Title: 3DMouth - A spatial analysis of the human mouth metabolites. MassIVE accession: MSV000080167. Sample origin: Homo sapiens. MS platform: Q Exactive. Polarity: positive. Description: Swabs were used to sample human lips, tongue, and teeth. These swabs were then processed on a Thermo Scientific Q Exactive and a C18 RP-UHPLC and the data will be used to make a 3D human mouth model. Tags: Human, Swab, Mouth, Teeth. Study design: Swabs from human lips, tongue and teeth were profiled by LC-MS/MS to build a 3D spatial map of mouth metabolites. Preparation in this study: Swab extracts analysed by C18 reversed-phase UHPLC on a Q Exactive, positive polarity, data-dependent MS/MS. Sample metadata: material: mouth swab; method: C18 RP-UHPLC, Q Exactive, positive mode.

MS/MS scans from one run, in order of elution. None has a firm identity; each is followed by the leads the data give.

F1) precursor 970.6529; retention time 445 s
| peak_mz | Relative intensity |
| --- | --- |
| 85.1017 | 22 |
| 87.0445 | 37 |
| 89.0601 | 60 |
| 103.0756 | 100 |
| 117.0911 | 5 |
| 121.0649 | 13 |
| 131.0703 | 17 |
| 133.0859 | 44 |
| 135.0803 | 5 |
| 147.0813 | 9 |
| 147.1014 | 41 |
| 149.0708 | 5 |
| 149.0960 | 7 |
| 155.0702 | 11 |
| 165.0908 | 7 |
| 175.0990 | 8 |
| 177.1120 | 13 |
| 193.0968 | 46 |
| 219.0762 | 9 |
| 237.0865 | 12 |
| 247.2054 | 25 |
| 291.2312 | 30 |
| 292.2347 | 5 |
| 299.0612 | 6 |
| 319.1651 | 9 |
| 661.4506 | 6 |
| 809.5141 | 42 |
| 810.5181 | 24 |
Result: Fragments with one fitting formula: 89.0601 C4H9O2+, 87.0445 C4H7O2+, 85.1017 C6H13+. Possible markers: 89.0601 (polyethylene glycol unit).

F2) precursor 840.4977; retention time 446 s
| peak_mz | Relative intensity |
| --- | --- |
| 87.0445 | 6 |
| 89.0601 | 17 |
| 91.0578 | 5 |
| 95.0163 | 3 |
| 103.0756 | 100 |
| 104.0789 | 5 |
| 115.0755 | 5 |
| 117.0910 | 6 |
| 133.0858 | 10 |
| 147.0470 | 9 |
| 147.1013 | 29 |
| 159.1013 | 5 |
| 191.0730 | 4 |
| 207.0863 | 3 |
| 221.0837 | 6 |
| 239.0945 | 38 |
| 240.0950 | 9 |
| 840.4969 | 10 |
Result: Fragments with one fitting formula: 89.0601 C4H9O2+, 87.0445 C4H7O2+. Possible markers: 89.0601 (polyethylene glycol unit).

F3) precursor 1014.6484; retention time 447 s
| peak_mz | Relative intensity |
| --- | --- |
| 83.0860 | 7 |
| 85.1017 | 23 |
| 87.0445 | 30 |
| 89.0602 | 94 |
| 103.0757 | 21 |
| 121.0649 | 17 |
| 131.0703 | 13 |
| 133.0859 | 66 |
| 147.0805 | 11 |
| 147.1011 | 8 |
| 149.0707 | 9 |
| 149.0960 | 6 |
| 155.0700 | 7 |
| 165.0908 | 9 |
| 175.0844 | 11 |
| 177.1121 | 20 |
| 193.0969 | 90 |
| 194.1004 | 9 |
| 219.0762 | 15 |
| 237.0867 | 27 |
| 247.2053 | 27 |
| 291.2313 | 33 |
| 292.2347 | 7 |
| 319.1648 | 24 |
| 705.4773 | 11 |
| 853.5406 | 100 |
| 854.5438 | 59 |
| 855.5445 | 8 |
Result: Fragments with one fitting formula: 89.0602 C4H9O2+, 87.0445 C4H7O2+, 85.1017 C6H13+, 83.0860 C6H11+. Possible markers: 89.0602 (polyethylene glycol unit).

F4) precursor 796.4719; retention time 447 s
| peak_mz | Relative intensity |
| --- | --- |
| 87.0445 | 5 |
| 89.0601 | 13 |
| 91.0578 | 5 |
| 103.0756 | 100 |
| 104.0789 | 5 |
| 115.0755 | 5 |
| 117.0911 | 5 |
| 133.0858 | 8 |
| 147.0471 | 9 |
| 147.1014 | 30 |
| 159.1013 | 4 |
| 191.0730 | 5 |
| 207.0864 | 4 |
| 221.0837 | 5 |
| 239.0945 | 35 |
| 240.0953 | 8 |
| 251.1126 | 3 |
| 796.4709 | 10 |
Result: Fragments with one fitting formula: 89.0601 C4H9O2+, 87.0445 C4H7O2+.

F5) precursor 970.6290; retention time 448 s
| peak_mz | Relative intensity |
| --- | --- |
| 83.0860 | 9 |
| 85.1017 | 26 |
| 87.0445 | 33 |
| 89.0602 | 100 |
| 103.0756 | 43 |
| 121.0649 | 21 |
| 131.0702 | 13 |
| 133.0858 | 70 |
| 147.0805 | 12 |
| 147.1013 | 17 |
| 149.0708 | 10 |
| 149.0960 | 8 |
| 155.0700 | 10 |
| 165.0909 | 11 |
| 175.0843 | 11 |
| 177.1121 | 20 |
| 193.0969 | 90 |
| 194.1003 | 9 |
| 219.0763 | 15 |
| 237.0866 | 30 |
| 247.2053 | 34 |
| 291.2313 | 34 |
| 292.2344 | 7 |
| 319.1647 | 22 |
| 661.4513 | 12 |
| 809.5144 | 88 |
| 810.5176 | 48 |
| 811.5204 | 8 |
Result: Fragments with one fitting formula: 89.0602 C4H9O2+, 87.0445 C4H7O2+, 85.1017 C6H13+, 83.0860 C6H11+. Possible markers: 89.0602 (polyethylene glycol unit).

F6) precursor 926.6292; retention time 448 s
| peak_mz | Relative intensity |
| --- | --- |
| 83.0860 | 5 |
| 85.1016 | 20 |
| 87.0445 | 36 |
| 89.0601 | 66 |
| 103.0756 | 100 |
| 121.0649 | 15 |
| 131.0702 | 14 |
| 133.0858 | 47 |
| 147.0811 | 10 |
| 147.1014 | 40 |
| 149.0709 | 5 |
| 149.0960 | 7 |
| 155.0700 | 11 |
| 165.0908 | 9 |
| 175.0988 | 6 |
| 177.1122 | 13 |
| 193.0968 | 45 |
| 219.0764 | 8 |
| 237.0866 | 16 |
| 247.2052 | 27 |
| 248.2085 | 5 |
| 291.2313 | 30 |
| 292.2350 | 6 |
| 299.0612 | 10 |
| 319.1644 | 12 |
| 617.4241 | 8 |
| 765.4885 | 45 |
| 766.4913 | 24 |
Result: Fragments with one fitting formula: 89.0601 C4H9O2+, 87.0445 C4H7O2+, 85.1016 C6H13+, 83.0860 C6H11+. Possible markers: 89.0601 (polyethylene glycol unit).

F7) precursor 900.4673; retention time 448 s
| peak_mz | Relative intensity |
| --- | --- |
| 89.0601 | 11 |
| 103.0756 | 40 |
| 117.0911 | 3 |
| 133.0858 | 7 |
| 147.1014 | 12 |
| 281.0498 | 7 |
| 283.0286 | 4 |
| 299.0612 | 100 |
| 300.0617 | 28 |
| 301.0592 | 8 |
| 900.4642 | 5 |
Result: Likely siloxane background ion.

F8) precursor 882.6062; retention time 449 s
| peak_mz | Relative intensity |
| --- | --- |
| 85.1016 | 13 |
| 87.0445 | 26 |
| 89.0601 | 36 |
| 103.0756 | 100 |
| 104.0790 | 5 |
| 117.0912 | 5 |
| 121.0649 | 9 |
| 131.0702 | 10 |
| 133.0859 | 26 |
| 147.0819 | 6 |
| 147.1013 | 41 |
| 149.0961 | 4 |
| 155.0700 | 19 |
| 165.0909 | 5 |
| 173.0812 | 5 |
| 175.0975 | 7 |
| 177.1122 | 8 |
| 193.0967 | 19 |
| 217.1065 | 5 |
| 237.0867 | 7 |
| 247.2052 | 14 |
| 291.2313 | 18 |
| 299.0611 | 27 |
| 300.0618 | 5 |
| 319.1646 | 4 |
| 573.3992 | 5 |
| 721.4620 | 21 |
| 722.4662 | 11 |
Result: Fragments with one fitting formula: 89.0601 C4H9O2+, 87.0445 C4H7O2+, 85.1016 C6H13+. Possible markers: 89.0601 (polyethylene glycol unit).
